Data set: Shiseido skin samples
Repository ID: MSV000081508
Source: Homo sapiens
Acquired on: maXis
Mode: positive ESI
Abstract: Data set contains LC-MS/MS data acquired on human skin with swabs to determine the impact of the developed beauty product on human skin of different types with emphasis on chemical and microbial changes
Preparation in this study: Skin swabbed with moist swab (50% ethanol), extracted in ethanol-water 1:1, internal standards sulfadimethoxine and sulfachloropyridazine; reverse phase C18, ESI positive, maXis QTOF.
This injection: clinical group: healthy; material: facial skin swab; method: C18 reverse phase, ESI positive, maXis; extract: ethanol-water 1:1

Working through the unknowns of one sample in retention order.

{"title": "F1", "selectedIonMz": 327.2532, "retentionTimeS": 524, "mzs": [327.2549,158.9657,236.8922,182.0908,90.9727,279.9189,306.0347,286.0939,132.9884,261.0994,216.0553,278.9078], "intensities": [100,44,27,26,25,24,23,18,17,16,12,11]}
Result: Tentative composition C19H35O4+. This scan alone may not settle the call. Some main peaks are unassigned, so the spectrum may be mixed.

{"title": "F2", "selectedIonMz": 488.3943, "retentionTimeS": 524, "mzs": [327.2563,328.2531,330.8865,127.1081,316.8885,448.0287,319.1050,329.2513,488.3912,315.9991,486.3471,330.6573,444.8890,486.4082,400.1705,327.6717,328.0877], "intensities": [100,35,11,10,9,9,9,8,7,7,7,5,5,5,3,3,2], "ann": ["C19H35O4+ loss of C8H19NO2","","","","","","","","C27H54NO6+ precursor","","","","","","","",""]}
Result: Tentative composition C27H54NO6+.

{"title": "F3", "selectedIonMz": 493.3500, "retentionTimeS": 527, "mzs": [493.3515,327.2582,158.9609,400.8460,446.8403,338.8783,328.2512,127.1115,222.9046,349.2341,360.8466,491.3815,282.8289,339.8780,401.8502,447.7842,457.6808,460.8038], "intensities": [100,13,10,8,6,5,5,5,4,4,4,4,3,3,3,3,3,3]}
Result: Tentative composition C27H50NaO6+.

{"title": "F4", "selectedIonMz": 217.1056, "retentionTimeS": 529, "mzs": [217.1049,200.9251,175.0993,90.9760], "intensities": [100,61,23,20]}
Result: Likely inorganic or metal-containing ion. This scan alone may not settle the call. Estimated probability 0.78.

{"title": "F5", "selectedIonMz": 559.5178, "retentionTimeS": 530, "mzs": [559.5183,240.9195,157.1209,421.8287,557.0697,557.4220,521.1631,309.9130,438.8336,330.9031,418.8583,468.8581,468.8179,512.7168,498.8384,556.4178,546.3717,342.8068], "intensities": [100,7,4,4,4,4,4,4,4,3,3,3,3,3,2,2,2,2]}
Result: Tentative composition C34H68N2NaO2+. This ion alone may not settle the call.

{"title": "F6", "selectedIonMz": 537.5356, "retentionTimeS": 534, "mzs": [282.2788,537.5352,283.2846,281.2930,299.3062,535.8497,311.3179,272.1104,204.0837,301.1432,90.9780,254.9876,399.2429,482.7527,357.9980,499.2753,500.7979,282.3359], "intensities": [100,65,33,14,11,5,5,5,5,4,4,4,3,3,3,3,3,3], "ann": ["C18H36NO+","C34H69N2O2+ precursor","","C18H37N2+","C18H39N2O+","","","","","","","","","","","","",""]}
Result: Tentatively N-[2-(hexadecanoylamino)ethyl]hexadecanamide, CCCCCCCCCCCCCCCC(=O)NCCNC(=O)CCCCCCCCCCCCCCC or a related isomer (C34H68N2O2, [M+H]+). Likely class: Fatty Acyls. Estimated probability 0.64.
Ranked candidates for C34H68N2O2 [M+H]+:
  N-[2-(hexadecanoylamino)ethyl]hexadecanamide, CCCCCCCCCCCCCCCC(=O)NCCNC(=O)CCCCCCCCCCCCCCC (64%)
  not listed (36%)

{"title": "F7", "selectedIonMz": 124.0873, "retentionTimeS": 535, "mzs": [124.0871,83.0622,122.0892,105.9547], "intensities": [100,4,2,2], "ann": ["C6H10N3+ precursor","C4H7N2+ loss of C2H3N","",""]}
Result: Tentative composition C6H10N3+. Estimated probability 0.61.

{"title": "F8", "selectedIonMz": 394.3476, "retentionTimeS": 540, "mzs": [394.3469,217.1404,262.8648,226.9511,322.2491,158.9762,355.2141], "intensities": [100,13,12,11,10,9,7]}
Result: Tentative composition C28H44N+. This scan alone may not settle the call.

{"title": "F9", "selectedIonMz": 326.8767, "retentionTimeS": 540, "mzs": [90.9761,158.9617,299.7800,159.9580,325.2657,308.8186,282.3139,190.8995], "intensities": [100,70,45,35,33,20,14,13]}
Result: Probably not a sample metabolite as such: salt cluster ion, C2H4O4Cl2F3Na3K+. This scan alone may not settle the call. Estimated probability 0.93.

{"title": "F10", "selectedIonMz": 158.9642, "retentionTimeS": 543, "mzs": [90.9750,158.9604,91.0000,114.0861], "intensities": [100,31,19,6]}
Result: Probably not a sample metabolite as such: salt cluster ion, C2H2O4Na3+. This scan alone may not settle the call. Estimated probability 0.95.

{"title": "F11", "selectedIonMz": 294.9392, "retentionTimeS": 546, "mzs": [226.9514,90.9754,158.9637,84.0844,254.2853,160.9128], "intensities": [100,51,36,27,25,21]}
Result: Likely inorganic or metal-containing ion. Estimated probability 0.80.

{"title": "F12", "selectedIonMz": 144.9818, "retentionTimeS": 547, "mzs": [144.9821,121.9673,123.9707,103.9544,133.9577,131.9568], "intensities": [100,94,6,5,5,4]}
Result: Tentative composition C5H2N2NaS+. This scan alone may not settle the call.

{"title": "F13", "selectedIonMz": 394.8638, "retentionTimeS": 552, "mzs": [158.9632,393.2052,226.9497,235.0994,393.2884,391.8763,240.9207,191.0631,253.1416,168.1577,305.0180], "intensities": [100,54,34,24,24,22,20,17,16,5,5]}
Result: Probably not a sample metabolite as such: salt cluster ion, C3H7O8Cl2Na5K+. This scan alone may not settle the call. Estimated probability 0.94.

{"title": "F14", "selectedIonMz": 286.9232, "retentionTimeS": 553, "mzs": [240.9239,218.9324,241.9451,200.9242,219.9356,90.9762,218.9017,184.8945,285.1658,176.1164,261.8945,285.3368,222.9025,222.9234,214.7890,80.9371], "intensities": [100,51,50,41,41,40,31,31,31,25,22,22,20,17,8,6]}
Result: Likely inorganic or metal-containing ion. This scan alone may not settle the call. Estimated probability 0.76.

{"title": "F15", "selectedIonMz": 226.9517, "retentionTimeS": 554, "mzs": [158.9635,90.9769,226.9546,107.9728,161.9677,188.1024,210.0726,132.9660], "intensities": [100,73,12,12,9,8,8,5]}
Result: Probably not a sample metabolite as such: salt cluster ion, C3HO4F3Na3+. This scan alone may not settle the call. Estimated probability 0.95.
